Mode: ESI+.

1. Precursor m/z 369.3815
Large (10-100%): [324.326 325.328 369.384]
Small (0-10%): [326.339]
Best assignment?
Ion C23H49N2O+, likely [M+H]+ of C23H48N2O; structure open. This scan alone may not settle the call. Observed at 5.1 min.
Structure candidates for C23H48N2O [M+H]+, most likely first: Stearamidopropyl dimethylamine, CCCCCCCCCCCCCCCCCC(=O)NCCCN(C)C (0.48); N-[3-(dimethylamino)propyl]-16-methylheptadecanamide, CC(C)CCCCCCCCCCCCCCC(=O)NCCCN(C)C (0.04); not listed (0.48)
Peaks: 369.384 = precursor; 326.339 = C21H44NO+ (C2H5N lost); 324.326 = C21H42NO+ (C2H7N lost)

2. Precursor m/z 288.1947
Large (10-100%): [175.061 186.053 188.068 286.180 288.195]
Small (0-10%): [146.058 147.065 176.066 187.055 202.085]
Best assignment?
The ion is C18H26NO2+. Observed at 4.9 min.

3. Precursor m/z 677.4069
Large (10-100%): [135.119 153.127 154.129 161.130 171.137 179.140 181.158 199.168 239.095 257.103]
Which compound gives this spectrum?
Ion C34H61O13+, likely [M+H]+ of C34H60O13; structure open. Observed at 5.2 min.
Structure candidates for C34H60O13 [M+H]+, most likely first: CCCCCC=CCCC(CC(=O)OC(CCCCCCC)CC(=O)O)OC1OC(C)C(O)C(O)C1OC1OC(C)C(O)C(O)C1O (0.32); CCCCCCC=CCC(CC(=O)O)OC(=O)CC(CCCCCCC)OC1OC(C)C(O)C(O)C1OC1OC(C)C(O)C(O)C1O (0.11); not listed (0.57)
Peaks: 257.103 = C12H17O6+; 199.168 = C12H23O2+; 181.158 = C12H21O+; 171.137 = C10H19O2+; 153.127 = C10H17O+

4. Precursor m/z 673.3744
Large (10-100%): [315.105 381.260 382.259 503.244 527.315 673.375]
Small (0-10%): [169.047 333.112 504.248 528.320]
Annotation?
Tentatively Rha-Rha-C10-C10, CCCCCCCC(CC(=O)O)OC(=O)CC(CCCCCCC)OC1OC(C)C(O)C(O)C1OC1OC(C)C(O)C(O)C1O or a related isomer (C32H58O13, [M+Na]+). Class: Fatty Acyls. Observed at 4.9 min.
Structure candidates for C32H58O13 [M+Na]+, most likely first: Rha-Rha-C10-C10, CCCCCCCC(CC(=O)O)OC(=O)CC(CCCCCCC)OC1OC(C)C(O)C(O)C1OC1OC(C)C(O)C(O)C1O (0.66); CCCCCCCC(CC(=O)O)OC(=O)CC(CCCCCCC)OC1OC(C)C(O)C(OC2OC(C)C(O)C(O)C2O)C1O (0.06); CCCCCCCC(CC(=O)O)OC(=O)CC(CCCCCCC)OC1(OC2OC(C)C(O)C(O)C2O)COC(C)C(O)C1O (0.05); CCCCCC(C)C(CC(=O)O)OC(=O)CC(OC1OC(C)C(O)C(O)C1OC1OC(C)C(O)C(O)C1O)C(C)CCCCC (0.04); not listed (0.19)
Peaks: 673.375 = precursor; 527.315 = C26H48NaO9+; 169.047 = C6H10NaO4+

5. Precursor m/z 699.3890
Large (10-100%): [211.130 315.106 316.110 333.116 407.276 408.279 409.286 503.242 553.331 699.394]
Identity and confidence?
Ion C34H60NaO13+, likely [M+Na]+ of C34H60O13; structure open. Class: Fatty Acyls. Observed at 5.2 min.
Structure candidates for C34H60O13 [M+Na]+, most likely first: CCCCCCCC=CC(CC(=O)O)OC(=O)CC(CCCCCCC)OC1OC(C)C(O)C(O)C1OC1OC(C)C(O)C(O)C1O (in silico) (0.12); not listed (0.88)
Peaks: 699.394 = precursor; 553.331 = C28H50NaO9+; 503.242 = C22H40NaO11+; 211.130 = C10H20NaO3+

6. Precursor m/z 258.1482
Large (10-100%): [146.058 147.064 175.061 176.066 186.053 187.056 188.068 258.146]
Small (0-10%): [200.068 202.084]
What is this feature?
Ion C16H20NO2+, likely [M+H]+ of C16H19NO2; structure open. Class: Quinolines and derivatives. Observed at 4.3 min.
Peaks: 258.146 = precursor; 202.084 = C12H12NO2+ (C4H8 lost); 186.053 = C11H8NO2+ (C5H12 lost); 146.058 = C9H8NO+

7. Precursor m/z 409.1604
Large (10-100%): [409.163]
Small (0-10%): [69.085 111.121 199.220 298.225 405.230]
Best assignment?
Tentative composition C22H26NaO6+. Another ion of the same compound would help confirm this. Observed at 4.1 min.

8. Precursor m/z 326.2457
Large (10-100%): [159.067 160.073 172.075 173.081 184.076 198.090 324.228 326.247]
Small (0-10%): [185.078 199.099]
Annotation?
Ion C22H32NO+, likely [M+H]+ of C22H31NO; structure open. Class: Quinolines and derivatives. Observed at 5.1 min.
Structure candidates for C22H31NO [M+H]+, most likely first: 2-[(E)-tridec-4-enyl]-1H-quinolin-4-one, CCCCCCCCC=CCCCc1cc(=O)c2ccccc2[nH]1 (0.30); not listed (0.70)
Peaks: 326.247 = precursor; 198.090 = C13H12NO+; 184.076 = C12H10NO+; 172.075 = C11H10NO+

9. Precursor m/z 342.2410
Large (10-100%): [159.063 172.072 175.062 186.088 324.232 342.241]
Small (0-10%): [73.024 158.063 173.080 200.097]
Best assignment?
Tentative composition C22H32NO2+. Observed at 5.2 min.

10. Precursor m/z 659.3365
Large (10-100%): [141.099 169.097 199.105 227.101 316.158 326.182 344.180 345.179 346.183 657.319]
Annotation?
Ion C32H47N6O9+, likely [M+H]+ of C32H46N6O9; structure open. Class: Carboxylic acids and derivatives. This scan alone may not settle the call. Observed at 2.6 min.
Structure candidates for C32H46N6O9 [M+H]+, most likely first: CC(N)C(=O)N1CCCC1C(=O)NC(Cc1ccccc1)C(=O)N1CCCC1C(=O)NC(CCC(=O)O)C(=O)NC(C(=O)O)C(C)C (in silico) (0.20); not listed (0.80)
Peaks: 169.097 = C8H13N2O2+

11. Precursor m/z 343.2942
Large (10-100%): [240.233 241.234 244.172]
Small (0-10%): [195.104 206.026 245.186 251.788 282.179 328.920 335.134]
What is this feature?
The ion is C19H39N2O3+. Class: Carboxylic acids and derivatives. This scan alone may not settle the call. Observed at 3.9 min.
Peaks: 245.186 = C12H25N2O3+ (C7H14 lost); 240.233 = C15H30NO+

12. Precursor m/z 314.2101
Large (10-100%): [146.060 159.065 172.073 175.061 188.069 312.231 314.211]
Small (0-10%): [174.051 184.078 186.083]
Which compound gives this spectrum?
Ion C20H28NO2+, likely [M+H]+ of C20H27NO2; structure open. Observed at 4.9 min.

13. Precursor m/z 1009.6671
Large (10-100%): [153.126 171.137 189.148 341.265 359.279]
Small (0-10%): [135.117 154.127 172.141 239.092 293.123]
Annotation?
Tentative composition C52H97O18+. Observed at 5.3 min.
Structure candidates for C26H48O9 [2M+H]+, most likely first: Rha-C10-C10, CCCCCCCC(CC(=O)O)OC(=O)CC(CCCCCCC)OC1OC(C)C(O)C(O)C1O (0.30); not listed (0.70)
Peaks: 359.279 = C20H39O5+; 341.265 = C20H37O4+; 293.123 = C12H21O8+; 189.148 = C10H21O3+; 171.137 = C10H19O2+; 153.126 = C10H17O+; 135.117 = C10H15+

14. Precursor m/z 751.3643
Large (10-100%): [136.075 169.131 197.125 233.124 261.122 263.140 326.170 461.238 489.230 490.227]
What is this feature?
Tentatively CC(C)C(NC(=O)C1CCCN1C(=O)C(N)Cc1ccc(O)cc1)C(=O)NC(CCC(=O)O)C(=O)N1CCCC1C(=O)NC(Cc1ccccc1)C(=O)O or a related isomer (C38H50N6O10, [M+H]+). This scan alone may not settle the call. Observed at 2.7 min.
Structure candidates for C38H50N6O10 [M+H]+, most likely first: CC(C)C(NC(=O)C1CCCN1C(=O)C(N)Cc1ccc(O)cc1)C(=O)NC(CCC(=O)O)C(=O)N1CCCC1C(=O)NC(Cc1ccccc1)C(=O)O (0.64); not listed (0.36)
Peaks: 263.140 = C14H19N2O3+; 233.124 = C8H17N4O4+; 197.125 = C5H17N4O4+; 136.075 = C8H10NO+

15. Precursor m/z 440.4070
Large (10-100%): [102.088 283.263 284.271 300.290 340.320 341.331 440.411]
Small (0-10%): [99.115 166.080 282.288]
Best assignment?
Ion C27H54NO3+, likely [M+H]+ of C27H53NO3; structure open. This scan alone may not settle the call. Observed at 5.2 min.
Structure candidates for C27H53NO3 [M+H]+, most likely first: CCCCCCCCCCCCCCCC(=O)OCCN1C(C)(C)CC(O)CC1(C)C (in silico) (0.18); not listed (0.82)
Peaks: 440.411 = precursor; 340.320 = C21H42NO2+; 300.290 = C18H38NO2+; 283.263 = C18H35O2+; 99.115 = C7H15+

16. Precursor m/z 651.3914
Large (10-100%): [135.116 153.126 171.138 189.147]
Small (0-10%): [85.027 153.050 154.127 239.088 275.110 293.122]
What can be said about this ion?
Tentatively Rha-Rha-C10-C10, CCCCCCCC(CC(=O)O)OC(=O)CC(CCCCCCC)OC1OC(C)C(O)C(O)C1OC1OC(C)C(O)C(O)C1O or a related isomer (C32H58O13, [M+H]+). Observed at 5.0 min.
Structure candidates for C32H58O13 [M+H]+, most likely first: Rha-Rha-C10-C10, CCCCCCCC(CC(=O)O)OC(=O)CC(CCCCCCC)OC1OC(C)C(O)C(O)C1OC1OC(C)C(O)C(O)C1O (0.62); CCCCCCCC(CC(=O)O)OC(=O)CC(CCCCCCC)OC1OC(C)C(O)C(OC2OC(C)C(O)C(O)C2O)C1O (0.12); not listed (0.26)
Peaks: 293.122 = C12H21O8+; 275.110 = C12H19O7+; 239.088 = C19H11+; 189.147 = C10H21O3+; 171.138 = C10H19O2+; 153.126 = C10H17O+; 135.116 = C10H15+; 85.027 = C4H5O2+

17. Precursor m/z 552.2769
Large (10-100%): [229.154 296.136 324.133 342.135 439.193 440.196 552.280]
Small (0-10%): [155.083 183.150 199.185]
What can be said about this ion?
Tentative composition C27H39N5NaO6+. This scan alone may not settle the call. Observed at 2.8 min.
Structure candidates for C27H39N5O6 [M+Na]+, most likely first: CC(C)CC(NC(=O)C1CCCN1C(=O)C(Cc1ccccc1)NC(=O)C1CCCN1C(=O)CN)C(=O)O (0.04); CCC(C)C(NC(=O)C1CCCN1C(=O)C(Cc1ccccc1)NC(=O)C1CCCN1C(=O)CN)C(=O)O (0.03); CCC(C)C(NC(=O)C1CCCN1C(=O)C(Cc1ccccc1)NC(=O)CNC(=O)C1CCCN1)C(=O)O (in silico) (0.03); not listed (0.90)
Peaks: 552.280 = precursor; 183.150 = C10H19N2O+

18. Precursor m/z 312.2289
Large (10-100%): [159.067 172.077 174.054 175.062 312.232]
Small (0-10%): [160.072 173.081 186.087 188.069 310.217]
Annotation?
Ion C21H30NO+, likely [M+H]+ of C21H29NO; structure open. Observed at 5.0 min.

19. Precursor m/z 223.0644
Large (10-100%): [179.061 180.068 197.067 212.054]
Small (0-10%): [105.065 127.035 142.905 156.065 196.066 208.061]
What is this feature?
Likely calcium adduct ion: CaC10H15O3+. Observed at 3.8 min.

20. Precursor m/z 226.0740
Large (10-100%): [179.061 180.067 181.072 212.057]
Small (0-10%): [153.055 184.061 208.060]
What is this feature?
Likely calcium adduct ion: CaC6H18O6+. This scan alone may not settle the call. Observed at 3.8 min.

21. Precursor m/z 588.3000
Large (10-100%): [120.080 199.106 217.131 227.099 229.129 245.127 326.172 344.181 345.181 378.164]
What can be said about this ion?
Ion C29H42N5O8+, likely [M+H]+ of C29H41N5O8; structure open. This scan alone may not settle the call. Observed at 2.6 min.
Peaks: 229.129 = C9H17N4O3+; 227.099 = C5H15N4O6+; 120.080 = C8H10N+

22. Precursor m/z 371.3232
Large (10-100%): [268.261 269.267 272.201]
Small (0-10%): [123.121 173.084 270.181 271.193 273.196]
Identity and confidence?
Tentative composition C21H43N2O3+. Observed at 4.3 min.
Peaks: 268.261 = C17H34NO+

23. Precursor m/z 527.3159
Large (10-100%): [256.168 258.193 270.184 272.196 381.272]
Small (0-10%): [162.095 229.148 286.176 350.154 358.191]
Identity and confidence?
Tentatively Rha-C10-C10, CCCCCCCC(CC(=O)O)OC(=O)CC(CCCCCCC)OC1OC(C)C(O)C(O)C1O or a related isomer (C26H48O9, [M+Na]+). This scan alone may not settle the call. Observed at 4.1 min.
Structure candidates for C26H48O9 [M+Na]+, most likely first: Rha-C10-C10, CCCCCCCC(CC(=O)O)OC(=O)CC(CCCCCCC)OC1OC(C)C(O)C(O)C1O (0.52); not listed (0.48)

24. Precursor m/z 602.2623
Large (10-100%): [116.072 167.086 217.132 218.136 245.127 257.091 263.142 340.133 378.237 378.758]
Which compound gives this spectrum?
Ion C29H40N5O7S+, likely [M+H]+ of C29H39N5O7S; structure open. This scan alone may not settle the call. Observed at 3.0 min.
Structure candidates for C29H39N5O7S [M+H]+, most likely first: CSCCC(NC(=O)C1CCC(=O)N1)C(=O)N1CCCC1C(=O)NC(Cc1ccccc1)C(=O)N1CCCC1C(=O)O (in silico) (0.18); not listed (0.82)
Peaks: 245.127 = C14H17N2O2+; 217.132 = C13H17N2O+; 116.072 = C5H10NO2+

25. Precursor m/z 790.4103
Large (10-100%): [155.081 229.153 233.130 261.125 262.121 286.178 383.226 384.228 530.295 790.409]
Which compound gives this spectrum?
Likely CCC(C)C(NC(=O)C1CCCN1C(=O)CNC(=O)C1CCCN1C(=O)C(Cc1ccccc1)NC(=O)C1CCCN1C(=O)C(N)Cc1ccc(O)cc1)C(=O)O or a close isomer (C41H55N7O9, [M+H]+). Observed at 3.0 min.
Structure candidates for C41H55N7O9 [M+H]+, most likely first: CCC(C)C(NC(=O)C1CCCN1C(=O)CNC(=O)C1CCCN1C(=O)C(Cc1ccccc1)NC(=O)C1CCCN1C(=O)C(N)Cc1ccc(O)cc1)C(=O)O (0.71); not listed (0.29)
Peaks: 790.409 = precursor; 229.153 = C11H21N2O3+; 155.081 = C7H11N2O2+

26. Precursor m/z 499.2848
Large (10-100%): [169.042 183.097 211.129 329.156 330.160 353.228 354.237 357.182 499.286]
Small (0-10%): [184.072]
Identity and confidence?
Tentative composition C24H44NaO9+. This scan alone may not settle the call. Observed at 4.8 min.
Structure candidates for C24H44O9 [M+Na]+, most likely first: CCCCCCCC(CC(=O)O)OC(=O)CC(CCCCC)OC1OC(C)C(O)C(O)C1O (0.17); not listed (0.83)
Peaks: 499.286 = precursor; 353.228 = C18H34NaO5+; 211.129 = C10H20NaO3+; 183.097 = C8H16NaO3+

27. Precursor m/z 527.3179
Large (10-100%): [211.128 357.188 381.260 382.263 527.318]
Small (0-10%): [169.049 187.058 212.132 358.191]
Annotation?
Likely Rha-C10-C10, CCCCCCCC(CC(=O)O)OC(=O)CC(CCCCCCC)OC1OC(C)C(O)C(O)C1O or a close isomer (C26H48O9, [M+Na]+). Class: Fatty Acyls. Observed at 5.3 min.
Structure candidates for C26H48O9 [M+Na]+, most likely first: Rha-C10-C10, CCCCCCCC(CC(=O)O)OC(=O)CC(CCCCCCC)OC1OC(C)C(O)C(O)C1O (0.81); not listed (0.19)
Peaks: 527.318 = precursor; 381.260 = C20H38NaO5+; 211.128 = C10H20NaO3+; 187.058 = C6H12NaO5+

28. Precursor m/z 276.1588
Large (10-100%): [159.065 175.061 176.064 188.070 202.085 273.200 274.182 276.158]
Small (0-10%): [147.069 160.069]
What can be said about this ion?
The ion is C16H22NO3+. Observed at 4.2 min.

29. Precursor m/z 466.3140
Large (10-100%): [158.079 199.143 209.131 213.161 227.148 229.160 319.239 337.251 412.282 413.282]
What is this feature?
[M+H]+ of C26H43NO6, probably glycocholic acid, CC(CCC(=O)NCC(=O)O)C1CCC2C3C(O)CC4CC(O)CCC4(C)C3CC(O)C12C. Class: Steroids and steroid derivatives. Observed at 3.6 min.
Structure candidates for C26H43NO6 [M+H]+, most likely first: glycocholic acid, CC(CCC(=O)NCC(=O)O)C1CCC2C3C(O)CC4CC(O)CCC4(C)C3CC(O)C12C (0.85); not listed (0.15)
Peaks: 412.282 = C26H38NO3+ (3 H2O lost); 337.251 = C24H33O+; 319.239 = C24H31+; 229.160 = C16H21O+; 209.131 = C16H17+

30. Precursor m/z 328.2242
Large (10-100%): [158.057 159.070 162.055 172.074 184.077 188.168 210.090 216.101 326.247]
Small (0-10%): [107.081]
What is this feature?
Ion C21H30NO2+, likely [M+H]+ of C21H29NO2; structure open. Much of the strong signal is not assigned to this ion. Observed at 5.0 min.

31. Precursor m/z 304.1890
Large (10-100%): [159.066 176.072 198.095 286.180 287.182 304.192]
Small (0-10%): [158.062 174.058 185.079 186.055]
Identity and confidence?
Tentative composition C18H26NO3+. This scan alone may not settle the call. Observed at 3.9 min.
Peaks: 304.192 = precursor; 286.180 = C18H24NO2+ (H2O lost); 176.072 = C10H10NO2+

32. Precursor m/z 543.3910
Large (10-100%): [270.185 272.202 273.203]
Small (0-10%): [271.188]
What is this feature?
Tentative composition C36H51N2O2+. Observed at 4.5 min.
Peaks: 272.202 = C18H26NO+; 270.185 = C18H24NO+

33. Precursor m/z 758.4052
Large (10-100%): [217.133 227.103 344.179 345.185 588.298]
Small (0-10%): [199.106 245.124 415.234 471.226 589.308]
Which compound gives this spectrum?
Ion C37H56N7O10+, likely [M+H]+ of C37H55N7O10; structure open. Observed at 2.8 min.
Structure candidates for C37H55N7O10 [M+H]+, most likely first: CC(NC(=O)C(N)C(C)C)C(=O)N1CCCC1C(=O)NC(Cc1ccccc1)C(=O)N1CCCC1C(=O)NC(CCC(=O)O)C(=O)NC(C(=O)O)C(C)C (in silico) (0.22); not listed (0.78)
Peaks: 245.124 = C9H17N4O4+; 217.133 = C13H17N2O+

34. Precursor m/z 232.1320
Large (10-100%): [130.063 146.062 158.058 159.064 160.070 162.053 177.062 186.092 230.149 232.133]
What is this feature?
Tentative composition C14H18NO2+. This scan alone may not settle the call. Much of the strong signal is not assigned to this ion. Observed at 3.4 min.

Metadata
Organism: Pseudomonas aeruginosa
MS platform: microTOF LC
Strain: PA14
Extract: ethyl acetate/methanol
Genotype: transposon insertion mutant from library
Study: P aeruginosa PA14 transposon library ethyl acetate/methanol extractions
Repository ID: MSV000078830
